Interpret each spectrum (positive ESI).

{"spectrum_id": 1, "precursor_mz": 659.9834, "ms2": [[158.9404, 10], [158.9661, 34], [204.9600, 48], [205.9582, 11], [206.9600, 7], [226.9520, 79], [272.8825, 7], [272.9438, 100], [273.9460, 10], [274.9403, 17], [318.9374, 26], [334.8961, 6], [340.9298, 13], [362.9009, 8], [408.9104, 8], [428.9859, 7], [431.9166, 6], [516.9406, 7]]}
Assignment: Likely inorganic or metal-containing ion. A better scan would help confirm this. Estimated probability 0.78. RT 14 s.

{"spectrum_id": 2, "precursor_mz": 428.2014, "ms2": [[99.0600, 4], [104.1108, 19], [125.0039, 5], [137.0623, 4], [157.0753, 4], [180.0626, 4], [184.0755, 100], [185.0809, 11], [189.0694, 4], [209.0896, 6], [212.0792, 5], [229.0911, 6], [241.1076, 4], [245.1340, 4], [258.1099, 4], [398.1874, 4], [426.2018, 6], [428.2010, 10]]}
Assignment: Likely the lipid LPC 9:1;O2 (C17H34NO9P, [M+H]+). A better scan would help confirm this. Estimated probability 0.72. RT 176 s.
Annotated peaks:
- 184.0755 = C12H10NO+
- 428.2010 = C17H35NO9P+ (precursor)

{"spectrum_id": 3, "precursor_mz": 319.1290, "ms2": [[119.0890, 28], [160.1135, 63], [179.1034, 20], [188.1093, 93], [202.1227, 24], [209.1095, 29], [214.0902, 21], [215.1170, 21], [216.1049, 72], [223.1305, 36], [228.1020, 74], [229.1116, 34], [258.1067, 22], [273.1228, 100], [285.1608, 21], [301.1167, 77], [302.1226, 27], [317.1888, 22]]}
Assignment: Ion formula C16H19N2O5+; adduct and structure open. A better scan would help confirm this. RT 206 s.

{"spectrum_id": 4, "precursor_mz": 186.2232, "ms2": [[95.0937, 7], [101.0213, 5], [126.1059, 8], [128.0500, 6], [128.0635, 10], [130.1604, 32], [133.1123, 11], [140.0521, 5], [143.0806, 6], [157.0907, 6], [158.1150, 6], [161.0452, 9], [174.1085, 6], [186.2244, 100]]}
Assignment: Neutral losses: C4H8 to 130.1604. Low-mass fragments fit 130.1604 C8H20N+. RT 250 s.

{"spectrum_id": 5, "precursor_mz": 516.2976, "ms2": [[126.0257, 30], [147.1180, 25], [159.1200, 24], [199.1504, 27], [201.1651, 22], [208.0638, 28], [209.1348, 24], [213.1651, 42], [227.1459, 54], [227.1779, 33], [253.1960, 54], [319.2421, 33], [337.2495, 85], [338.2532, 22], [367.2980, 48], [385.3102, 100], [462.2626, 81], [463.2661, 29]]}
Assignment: [M+H]+ of C26H45NO7S; best candidate, uncertain: CC(CC(O)C(=O)NCCS(=O)(=O)O)C1CCC2C3C(O)CC4CC(O)CCC4(C)C3CCC12C. A better scan would help confirm this. Estimated probability 0.50. RT 270 s.
Structure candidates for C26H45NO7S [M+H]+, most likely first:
- CC(CC(O)C(=O)NCCS(=O)(=O)O)C1CCC2C3C(O)CC4CC(O)CCC4(C)C3CCC12C, p=0.50
- none of these, p=0.50
Annotated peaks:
- 147.1180 = C11H15+
- 159.1200 = C9H19S+
- 199.1504 = C12H23S+
- 208.0638 = C7H14NO4S+
- 209.1348 = C13H21S+
- 227.1459 = C13H23OS+
- 227.1779 = C17H23+
- 337.2495 = C24H33O+ (loss of C2H13NO6S)
- 385.3102 = C23H45O2S+ (loss of C3HNO5)

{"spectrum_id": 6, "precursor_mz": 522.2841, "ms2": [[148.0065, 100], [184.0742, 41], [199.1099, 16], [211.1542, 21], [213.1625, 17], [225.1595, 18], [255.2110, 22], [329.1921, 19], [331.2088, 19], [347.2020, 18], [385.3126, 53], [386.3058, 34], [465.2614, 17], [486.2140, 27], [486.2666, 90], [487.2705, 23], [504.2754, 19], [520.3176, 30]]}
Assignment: Ranked ion formulas (unconfirmed): C26H45NNaO6S+ 0.29. Neutral losses: H2O to 504.2754, 2 H2O to 486.2666. RT 277 s.

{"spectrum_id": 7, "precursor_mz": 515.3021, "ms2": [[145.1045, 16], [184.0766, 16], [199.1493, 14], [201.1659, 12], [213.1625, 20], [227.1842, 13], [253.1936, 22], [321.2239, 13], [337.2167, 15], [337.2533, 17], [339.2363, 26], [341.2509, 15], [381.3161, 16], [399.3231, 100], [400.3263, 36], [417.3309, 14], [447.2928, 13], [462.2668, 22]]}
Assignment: Ion formula C27H47O7S+; adduct and structure open. Estimated probability 1.00. RT 284 s.
Annotated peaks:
- 145.1045 = C8H17S+
- 201.1659 = C12H25S+
- 213.1625 = C16H21+
- 227.1842 = C14H27S+
- 253.1936 = C19H25+
- 337.2167 = C20H33O2S+ (loss of C7H14O5)
- 341.2509 = C20H37O2S+ (loss of C7H10O5)
- 381.3161 = C24H45OS+ (loss of C3H2O6)

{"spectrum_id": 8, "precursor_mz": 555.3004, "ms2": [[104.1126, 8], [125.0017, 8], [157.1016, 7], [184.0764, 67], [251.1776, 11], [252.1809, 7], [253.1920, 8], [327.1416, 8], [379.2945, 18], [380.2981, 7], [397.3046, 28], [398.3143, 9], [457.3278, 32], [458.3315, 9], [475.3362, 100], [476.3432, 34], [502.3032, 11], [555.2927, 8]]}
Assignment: Neutral losses: HPO3 to 475.3362, H3PO4 to 457.3278. Low-mass fragments fit 157.1016 C12H13+. RT 286 s.

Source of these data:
Source given for the study: animalia
MS platform: maXis
Preparation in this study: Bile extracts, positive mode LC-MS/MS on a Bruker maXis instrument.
Material: bile
Method: positive mode LC-MS/MS, maXis
Title: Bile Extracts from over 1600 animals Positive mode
Keywords: Bile Acids, Animals, Bile Salts
